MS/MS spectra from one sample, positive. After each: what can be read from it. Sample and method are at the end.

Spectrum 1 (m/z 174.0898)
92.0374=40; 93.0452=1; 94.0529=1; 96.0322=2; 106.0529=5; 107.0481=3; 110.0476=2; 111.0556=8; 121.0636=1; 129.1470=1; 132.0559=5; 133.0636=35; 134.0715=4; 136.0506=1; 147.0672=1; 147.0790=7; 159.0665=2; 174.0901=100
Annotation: Precursor loses HCN to 147.0790. By mass alone: 134.0715 C7H8N3+, 132.0559 C7H6N3+. No confident formula. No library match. It comes off at 11.2 min.

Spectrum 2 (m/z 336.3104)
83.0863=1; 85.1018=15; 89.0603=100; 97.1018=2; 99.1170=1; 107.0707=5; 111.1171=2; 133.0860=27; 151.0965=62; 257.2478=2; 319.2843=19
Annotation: Likely Triethylene Glycol Monododecyl Ether, CCCCCCCCCCCCOCCOCCOCCO or a close isomer (C18H38O4, [M+NH4]+). Class: Organooxygen compounds. It comes off at 11.2 min.
Peak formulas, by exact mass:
  85.1018 C6H13+
  107.0707 C4H11O3+
  151.0965 C6H15O4+
Possible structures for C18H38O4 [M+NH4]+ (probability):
  Triethylene Glycol Monododecyl Ether, CCCCCCCCCCCCOCCOCCOCCO (0.72)
  2-[2-[2-(10-methylundecoxy)ethoxy]ethoxy]ethanol, CC(C)CCCCCCCCCOCCOCCOCCO (0.06)
  2-[2-[2-(3-methylundecoxy)ethoxy]ethoxy]ethanol, CCCCCCCCC(C)CCOCCOCCOCCO (0.05)
  2-[2-[2-(9-methylundecoxy)ethoxy]ethoxy]ethanol, CCC(C)CCCCCCCCOCCOCCOCCO (0.04)
  2-[2-[2-(5-methylundecoxy)ethoxy]ethoxy]ethanol, CCCCCCC(C)CCCCOCCOCCOCCO (0.03)
  none of these (0.10)

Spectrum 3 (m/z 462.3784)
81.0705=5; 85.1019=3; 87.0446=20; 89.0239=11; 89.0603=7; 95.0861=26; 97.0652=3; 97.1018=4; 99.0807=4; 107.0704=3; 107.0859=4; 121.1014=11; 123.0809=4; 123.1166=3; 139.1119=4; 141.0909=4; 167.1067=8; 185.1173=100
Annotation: Tentative composition C25H52NO6+. Another ion of the same compound would help confirm this. It comes off at 11.2 min.
Peak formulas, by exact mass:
  81.0705 C6H9+
  87.0446 C4H7O2+
  89.0239 C3H5O3+
  95.0861 C7H11+
  97.1018 C7H13+
  99.0807 C6H11O+
  141.0909 C8H13O2+
  167.1067 C10H15O2+
  185.1173 C10H17O3+

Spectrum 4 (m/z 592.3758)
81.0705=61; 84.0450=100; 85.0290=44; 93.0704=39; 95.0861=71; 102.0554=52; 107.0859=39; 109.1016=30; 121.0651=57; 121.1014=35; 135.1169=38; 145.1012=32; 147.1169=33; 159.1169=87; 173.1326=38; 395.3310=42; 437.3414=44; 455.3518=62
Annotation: Tentative formulas, best first: C33H55NO6P+, score 0.61. Assuming C33H55NO6P+: fragments: 437.3414 C23H50O5P+, 395.3310 C28H43O+, 173.1326 C13H17+, 159.1169 C12H15+, 147.1169 C11H15+, 135.1169 C10H15+, 121.0651 C8H9O+, 109.1016 C8H13+, 107.0859 C8H11+, 102.0554 C4H8NO2+, 95.0861 C7H11+, 93.0704 C7H9+, 85.0290 C4H5O2+, 84.0450 C4H6NO+, 81.0705 C6H9+. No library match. It comes off at 11.3 min.

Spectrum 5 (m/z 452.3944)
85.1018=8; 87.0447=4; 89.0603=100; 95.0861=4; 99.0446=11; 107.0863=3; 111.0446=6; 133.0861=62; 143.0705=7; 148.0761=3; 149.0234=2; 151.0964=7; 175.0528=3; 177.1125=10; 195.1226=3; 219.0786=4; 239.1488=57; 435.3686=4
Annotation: Likely CCCCCCCCCCCCCCOCCOCCOCCOCCOCCO or a close isomer (C24H50O6, [M+NH4]+). Class: Organooxygen compounds. It comes off at 11.2 min.
Peak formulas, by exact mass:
  85.1018 C6H13+
  95.0861 C7H11+
  99.0446 C5H7O2+
  111.0446 C6H7O2+
  143.0705 C7H11O3+
  151.0964 C6H15O4+
  239.1488 C10H23O6+
  435.3686 C24H51O6+
Possible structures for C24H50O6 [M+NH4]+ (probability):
  CCCCCCCCCCCCCCOCCOCCOCCOCCOCCO (0.73)
  none of these (0.27)

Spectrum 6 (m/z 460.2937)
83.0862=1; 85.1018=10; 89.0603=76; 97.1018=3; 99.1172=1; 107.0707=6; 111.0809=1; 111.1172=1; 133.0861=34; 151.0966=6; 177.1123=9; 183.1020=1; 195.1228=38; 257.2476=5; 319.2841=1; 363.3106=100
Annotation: Likely CCCCCCCCCCCCOCCOCCOCCOCCOS(=O)(=O)O or a close isomer (C20H42O8S, [M+NH4]+). Class: Organic sulfuric acids and derivatives. It comes off at 11.4 min.
Peak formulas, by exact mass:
  85.1018 C6H13+
  89.0603 C4H9O2+
  107.0707 C4H11O3+
  151.0966 C6H15O4+
  177.1123 C8H17O4+
  195.1228 C8H19O5+
  257.2476 C16H33O2+
  363.3106 C20H43O5+
Possible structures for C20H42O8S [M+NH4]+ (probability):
  CCCCCCCCCCCCOCCOCCOCCOCCOS(=O)(=O)O (0.75)
  none of these (0.25)

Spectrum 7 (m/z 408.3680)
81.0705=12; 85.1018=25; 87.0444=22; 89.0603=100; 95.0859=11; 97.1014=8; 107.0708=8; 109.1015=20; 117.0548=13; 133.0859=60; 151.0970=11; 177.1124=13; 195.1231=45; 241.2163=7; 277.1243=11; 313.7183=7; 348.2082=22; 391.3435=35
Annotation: [M+NH4]+ of C22H46O5; a weak lead is 2-[2-[2-(2-tetradecoxyethoxy)ethoxy]ethoxy]ethanol, CCCCCCCCCCCCCCOCCOCCOCCOCCO or something close to it. Class: Organooxygen compounds. It comes off at 11.4 min.
Peak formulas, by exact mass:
  81.0705 C6H9+
  85.1018 C6H13+
  87.0444 C4H7O2+
  95.0859 C7H11+
  97.1014 C7H13+
  107.0708 C4H11O3+
  109.1015 C8H13+
  117.0548 C5H9O3+
  151.0970 C6H15O4+
  195.1231 C8H19O5+
  391.3435 C22H47O5+
Possible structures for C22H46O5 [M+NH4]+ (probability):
  2-[2-[2-(2-tetradecoxyethoxy)ethoxy]ethoxy]ethanol, CCCCCCCCCCCCCCOCCOCCOCCOCCO (0.66)
  none of these (0.34)

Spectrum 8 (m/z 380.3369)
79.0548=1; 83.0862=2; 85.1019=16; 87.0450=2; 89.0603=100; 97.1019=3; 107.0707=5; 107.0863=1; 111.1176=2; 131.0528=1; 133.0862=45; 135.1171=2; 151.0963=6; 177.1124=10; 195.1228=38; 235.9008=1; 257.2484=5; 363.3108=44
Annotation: Likely 3,6,9,12-Tetraoxatetracosan-1-ol, CCCCCCCCCCCCOCCOCCOCCOCCO or a close isomer (C20H42O5, [M+NH4]+). Class: Organooxygen compounds. It comes off at 11.4 min.
Peak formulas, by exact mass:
  85.1019 C6H13+
  107.0707 C4H11O3+
  151.0963 C6H15O4+
  195.1228 C8H19O5+
  363.3108 C20H43O5+
Possible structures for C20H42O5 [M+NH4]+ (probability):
  3,6,9,12-Tetraoxatetracosan-1-ol, CCCCCCCCCCCCOCCOCCOCCOCCO (0.83)
  2-[2-[2-[2-(3-methylundecoxy)ethoxy]ethoxy]ethoxy]ethanol, CCCCCCCCC(C)CCOCCOCCOCCOCCO (0.06)
  none of these (0.11)

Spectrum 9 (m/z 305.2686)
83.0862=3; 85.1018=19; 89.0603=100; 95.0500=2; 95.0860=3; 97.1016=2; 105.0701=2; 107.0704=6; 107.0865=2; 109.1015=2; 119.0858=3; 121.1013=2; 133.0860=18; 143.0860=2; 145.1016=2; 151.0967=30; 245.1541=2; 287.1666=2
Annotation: Likely 2-[2-(2-undecoxyethoxy)ethoxy]ethanol, CCCCCCCCCCCOCCOCCOCCO or a close isomer (C17H36O4, [M+H]+). Class: Organooxygen compounds. It comes off at 11.3 min.
Peak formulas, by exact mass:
  85.1018 C6H13+
  107.0704 C4H11O3+
  151.0967 C6H15O4+
Possible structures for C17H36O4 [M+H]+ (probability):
  2-[2-(2-undecoxyethoxy)ethoxy]ethanol, CCCCCCCCCCCOCCOCCOCCO (0.71)
  2-[2-[2-(8-methyldecoxy)ethoxy]ethoxy]ethanol, CCC(C)CCCCCCCOCCOCCOCCO (0.03)
  none of these (0.26)

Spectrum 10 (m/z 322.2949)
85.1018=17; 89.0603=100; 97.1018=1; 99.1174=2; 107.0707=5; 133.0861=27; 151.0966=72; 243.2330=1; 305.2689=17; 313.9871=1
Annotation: [M+NH4]+ of C17H36O4; a weak lead is 2-[2-(2-undecoxyethoxy)ethoxy]ethanol, CCCCCCCCCCCOCCOCCOCCO or something close to it. Class: Organooxygen compounds. It comes off at 11.4 min.
Peak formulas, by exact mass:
  85.1018 C6H13+
  107.0707 C4H11O3+
  151.0966 C6H15O4+
  305.2689 C17H37O4+
Possible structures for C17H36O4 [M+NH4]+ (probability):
  2-[2-(2-undecoxyethoxy)ethoxy]ethanol, CCCCCCCCCCCOCCOCCOCCO (0.69)
  2-[2-[2-(9-methyldecoxy)ethoxy]ethoxy]ethanol, CC(C)CCCCCCCCOCCOCCOCCO (0.07)
  none of these (0.24)

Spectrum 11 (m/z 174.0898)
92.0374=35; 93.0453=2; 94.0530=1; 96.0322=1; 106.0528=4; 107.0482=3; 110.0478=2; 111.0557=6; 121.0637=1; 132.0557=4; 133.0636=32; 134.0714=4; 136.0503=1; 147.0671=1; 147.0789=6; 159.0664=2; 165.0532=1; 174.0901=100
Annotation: Precursor loses HCN to 147.0789. By mass alone: 134.0714 C7H8N3+, 132.0557 C7H6N3+. No confident formula. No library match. It comes off at 11.4 min.

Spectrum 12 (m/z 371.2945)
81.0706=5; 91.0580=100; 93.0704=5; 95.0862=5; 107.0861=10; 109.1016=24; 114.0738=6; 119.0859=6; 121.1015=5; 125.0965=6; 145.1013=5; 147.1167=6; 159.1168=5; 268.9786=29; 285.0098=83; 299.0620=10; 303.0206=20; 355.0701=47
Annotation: C25H39O2+; most likely C25H38O2 as [M+H]+. No structure assigned. Much of the strong signal is not assigned to this ion. It comes off at 11.5 min.

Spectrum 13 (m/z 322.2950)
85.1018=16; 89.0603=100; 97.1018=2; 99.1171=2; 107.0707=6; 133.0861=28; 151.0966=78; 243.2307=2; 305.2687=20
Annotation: [M+NH4]+ of C17H36O4; a weak lead is 2-[2-(2-undecoxyethoxy)ethoxy]ethanol, CCCCCCCCCCCOCCOCCOCCO or something close to it. Class: Organooxygen compounds. It comes off at 11.2 min.
Peak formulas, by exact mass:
  85.1018 C6H13+
  107.0707 C4H11O3+
  151.0966 C6H15O4+
  305.2687 C17H37O4+
Possible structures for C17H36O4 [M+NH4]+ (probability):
  2-[2-(2-undecoxyethoxy)ethoxy]ethanol, CCCCCCCCCCCOCCOCCOCCO (0.69)
  2-[2-[2-(9-methyldecoxy)ethoxy]ethoxy]ethanol, CC(C)CCCCCCCCOCCOCCOCCO (0.07)
  none of these (0.24)

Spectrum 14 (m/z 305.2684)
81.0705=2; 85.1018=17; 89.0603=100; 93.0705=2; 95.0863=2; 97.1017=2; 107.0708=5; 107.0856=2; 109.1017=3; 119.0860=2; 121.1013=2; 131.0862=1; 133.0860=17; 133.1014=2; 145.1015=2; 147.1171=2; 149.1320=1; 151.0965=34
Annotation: Likely 2-[2-(2-undecoxyethoxy)ethoxy]ethanol, CCCCCCCCCCCOCCOCCOCCO or a close isomer (C17H36O4, [M+H]+). Class: Organooxygen compounds. It comes off at 11.2 min.
Peak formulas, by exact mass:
  85.1018 C6H13+
  107.0708 C4H11O3+
  151.0965 C6H15O4+
Possible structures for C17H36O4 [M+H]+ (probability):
  2-[2-(2-undecoxyethoxy)ethoxy]ethanol, CCCCCCCCCCCOCCOCCOCCO (0.71)
  2-[2-[2-(8-methyldecoxy)ethoxy]ethoxy]ethanol, CCC(C)CCCCCCCOCCOCCOCCO (0.03)
  none of these (0.26)

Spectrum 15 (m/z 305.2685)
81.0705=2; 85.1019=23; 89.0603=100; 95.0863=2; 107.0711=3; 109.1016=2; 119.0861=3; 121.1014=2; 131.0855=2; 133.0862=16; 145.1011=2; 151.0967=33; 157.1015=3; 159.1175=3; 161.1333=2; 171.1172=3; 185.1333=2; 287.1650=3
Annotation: [M+H]+ of C17H36O4; a weak lead is 2-[2-(2-undecoxyethoxy)ethoxy]ethanol, CCCCCCCCCCCOCCOCCOCCO or something close to it. Class: Organooxygen compounds. It comes off at 11.4 min.
Peak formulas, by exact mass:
  85.1019 C6H13+
  151.0967 C6H15O4+
Possible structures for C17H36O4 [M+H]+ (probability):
  2-[2-(2-undecoxyethoxy)ethoxy]ethanol, CCCCCCCCCCCOCCOCCOCCO (0.70)
  2-[2-[2-(8-methyldecoxy)ethoxy]ethoxy]ethanol, CCC(C)CCCCCCCOCCOCCOCCO (0.03)
  none of these (0.27)

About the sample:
Source given for the study: environmental samples
MS platform: Q Exactive
Preparation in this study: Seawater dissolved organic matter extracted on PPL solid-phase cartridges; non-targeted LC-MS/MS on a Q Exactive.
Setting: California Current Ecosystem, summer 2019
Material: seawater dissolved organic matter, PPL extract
Extract: PPL solid-phase extraction
Study: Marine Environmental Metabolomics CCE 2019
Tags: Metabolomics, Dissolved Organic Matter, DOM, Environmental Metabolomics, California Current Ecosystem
